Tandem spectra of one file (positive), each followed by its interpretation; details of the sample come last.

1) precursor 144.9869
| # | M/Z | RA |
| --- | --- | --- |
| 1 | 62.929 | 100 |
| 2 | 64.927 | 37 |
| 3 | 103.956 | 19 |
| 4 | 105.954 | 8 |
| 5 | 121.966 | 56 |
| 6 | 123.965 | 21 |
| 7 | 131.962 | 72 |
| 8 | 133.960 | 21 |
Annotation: Likely inorganic or metal-containing ion. Elutes at 1481 s.

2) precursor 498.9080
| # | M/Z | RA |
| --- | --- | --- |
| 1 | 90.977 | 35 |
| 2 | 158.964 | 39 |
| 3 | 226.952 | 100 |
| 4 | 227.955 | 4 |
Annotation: Likely inorganic or metal-containing ion. Elutes at 1365 s.

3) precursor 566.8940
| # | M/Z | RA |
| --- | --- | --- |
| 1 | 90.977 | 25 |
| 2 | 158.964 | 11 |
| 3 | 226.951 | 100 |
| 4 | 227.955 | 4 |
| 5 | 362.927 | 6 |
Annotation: Likely inorganic or metal-containing ion. Elutes at 1379 s.

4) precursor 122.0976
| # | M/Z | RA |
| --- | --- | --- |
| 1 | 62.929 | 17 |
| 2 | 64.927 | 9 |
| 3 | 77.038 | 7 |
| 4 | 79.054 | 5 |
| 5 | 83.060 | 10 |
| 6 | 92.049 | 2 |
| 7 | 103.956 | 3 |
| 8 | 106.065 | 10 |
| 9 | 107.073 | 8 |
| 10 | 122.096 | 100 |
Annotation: Assigned ions: 106.065 C7H8N+, 77.038 C6H5+. Ion C8H12N+, likely [M+H]+ of C8H11N; structure open. Elutes at 1423 s.

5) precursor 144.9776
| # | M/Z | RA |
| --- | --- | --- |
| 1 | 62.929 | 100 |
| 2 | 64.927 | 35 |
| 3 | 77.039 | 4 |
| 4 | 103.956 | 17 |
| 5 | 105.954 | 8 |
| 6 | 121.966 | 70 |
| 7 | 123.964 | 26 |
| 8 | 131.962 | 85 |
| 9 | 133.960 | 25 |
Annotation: Likely inorganic or metal-containing ion. Elutes at 1421 s.

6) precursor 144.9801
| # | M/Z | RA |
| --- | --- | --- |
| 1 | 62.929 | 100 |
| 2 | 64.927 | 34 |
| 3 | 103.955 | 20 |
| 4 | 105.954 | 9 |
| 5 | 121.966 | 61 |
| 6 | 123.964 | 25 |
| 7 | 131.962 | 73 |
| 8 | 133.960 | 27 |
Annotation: Likely inorganic or metal-containing ion. Elutes at 1428 s.

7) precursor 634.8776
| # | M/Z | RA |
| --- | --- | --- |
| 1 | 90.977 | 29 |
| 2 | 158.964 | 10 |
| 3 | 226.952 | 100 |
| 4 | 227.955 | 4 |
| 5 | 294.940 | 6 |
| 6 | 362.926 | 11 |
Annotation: Likely inorganic or metal-containing ion. Elutes at 1325 s.

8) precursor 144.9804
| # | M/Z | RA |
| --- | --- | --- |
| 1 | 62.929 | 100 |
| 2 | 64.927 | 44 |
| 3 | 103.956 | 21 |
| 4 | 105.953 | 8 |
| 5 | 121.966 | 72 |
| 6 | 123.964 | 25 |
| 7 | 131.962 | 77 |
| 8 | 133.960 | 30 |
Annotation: Likely inorganic or metal-containing ion. Elutes at 1456 s.

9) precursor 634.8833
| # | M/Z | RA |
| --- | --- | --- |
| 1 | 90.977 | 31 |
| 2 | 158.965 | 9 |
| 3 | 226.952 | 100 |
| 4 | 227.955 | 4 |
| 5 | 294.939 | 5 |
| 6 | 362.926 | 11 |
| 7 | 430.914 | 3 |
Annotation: Likely inorganic or metal-containing ion. Elutes at 1395 s.

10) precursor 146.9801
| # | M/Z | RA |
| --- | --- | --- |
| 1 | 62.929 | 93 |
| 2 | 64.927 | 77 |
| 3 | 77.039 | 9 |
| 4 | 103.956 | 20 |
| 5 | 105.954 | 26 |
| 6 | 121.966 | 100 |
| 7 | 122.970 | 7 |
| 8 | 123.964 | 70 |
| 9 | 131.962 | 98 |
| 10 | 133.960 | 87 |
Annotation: Likely inorganic or metal-containing ion. Elutes at 1455 s.

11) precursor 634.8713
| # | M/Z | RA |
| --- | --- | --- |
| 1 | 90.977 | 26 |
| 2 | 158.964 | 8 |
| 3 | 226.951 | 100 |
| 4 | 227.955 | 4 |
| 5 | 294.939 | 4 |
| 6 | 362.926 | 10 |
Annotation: Likely inorganic or metal-containing ion. Elutes at 1356 s.

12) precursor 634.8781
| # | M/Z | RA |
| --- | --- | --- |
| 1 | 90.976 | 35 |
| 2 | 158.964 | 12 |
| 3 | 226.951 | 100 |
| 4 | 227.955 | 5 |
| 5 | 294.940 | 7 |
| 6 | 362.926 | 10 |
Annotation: Likely inorganic or metal-containing ion. Elutes at 1291 s.

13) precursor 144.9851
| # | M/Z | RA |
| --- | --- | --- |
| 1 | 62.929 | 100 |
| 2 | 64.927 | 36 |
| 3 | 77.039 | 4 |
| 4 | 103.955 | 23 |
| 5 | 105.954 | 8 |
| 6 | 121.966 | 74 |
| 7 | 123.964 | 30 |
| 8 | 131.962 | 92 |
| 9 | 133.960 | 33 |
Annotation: Likely inorganic or metal-containing ion. Elutes at 1398 s.

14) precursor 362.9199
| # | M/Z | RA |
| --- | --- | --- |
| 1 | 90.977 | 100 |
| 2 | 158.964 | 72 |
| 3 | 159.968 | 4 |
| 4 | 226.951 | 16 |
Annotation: Likely inorganic or metal-containing ion. Elutes at 1340 s.

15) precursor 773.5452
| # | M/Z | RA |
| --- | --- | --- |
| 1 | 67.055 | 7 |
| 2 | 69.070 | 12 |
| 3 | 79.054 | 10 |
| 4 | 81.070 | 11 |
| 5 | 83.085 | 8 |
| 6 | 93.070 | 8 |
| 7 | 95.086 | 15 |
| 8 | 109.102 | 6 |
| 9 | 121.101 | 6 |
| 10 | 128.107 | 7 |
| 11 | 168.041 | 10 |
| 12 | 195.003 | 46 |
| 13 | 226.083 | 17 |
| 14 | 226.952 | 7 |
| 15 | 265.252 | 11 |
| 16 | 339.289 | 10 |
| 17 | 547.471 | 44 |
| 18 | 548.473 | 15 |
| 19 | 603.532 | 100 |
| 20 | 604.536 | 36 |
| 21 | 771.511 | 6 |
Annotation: Low-mass fragments fit 109.102 C8H13+, 95.086 C7H11+, 93.070 C7H9+, 83.085 C6H11+, 81.070 C6H9+, 69.070 C5H9+, 67.055 C5H7+. Formula: undetermined. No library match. Elutes at 1112 s.

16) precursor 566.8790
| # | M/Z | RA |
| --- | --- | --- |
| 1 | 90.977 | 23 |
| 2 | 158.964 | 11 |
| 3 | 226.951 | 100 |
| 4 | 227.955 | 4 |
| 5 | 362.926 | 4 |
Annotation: Likely inorganic or metal-containing ion. Elutes at 1371 s.

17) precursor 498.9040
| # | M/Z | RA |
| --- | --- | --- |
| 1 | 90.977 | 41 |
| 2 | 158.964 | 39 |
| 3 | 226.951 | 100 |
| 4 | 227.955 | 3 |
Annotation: Probably not a sample metabolite as such: salt cluster ion, C7H3O10F6Na6+. Elutes at 1311 s.

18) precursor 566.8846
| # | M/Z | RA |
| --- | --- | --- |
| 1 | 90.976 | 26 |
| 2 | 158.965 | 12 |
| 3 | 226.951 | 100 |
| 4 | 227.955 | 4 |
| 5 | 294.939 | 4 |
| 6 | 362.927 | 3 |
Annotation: Likely inorganic or metal-containing ion. Elutes at 1285 s.

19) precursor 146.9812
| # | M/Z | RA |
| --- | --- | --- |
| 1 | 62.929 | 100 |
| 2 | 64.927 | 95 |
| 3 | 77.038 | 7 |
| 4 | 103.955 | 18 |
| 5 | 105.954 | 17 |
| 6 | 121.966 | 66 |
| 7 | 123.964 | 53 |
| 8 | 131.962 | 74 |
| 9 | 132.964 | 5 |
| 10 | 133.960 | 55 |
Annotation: Likely inorganic or metal-containing ion. Elutes at 1390 s.

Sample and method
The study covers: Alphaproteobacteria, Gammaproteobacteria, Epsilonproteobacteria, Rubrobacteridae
Instrument: maXis
Material: bacterial cells
Method: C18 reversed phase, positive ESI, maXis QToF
Extract: acetone extract of biomass
Project: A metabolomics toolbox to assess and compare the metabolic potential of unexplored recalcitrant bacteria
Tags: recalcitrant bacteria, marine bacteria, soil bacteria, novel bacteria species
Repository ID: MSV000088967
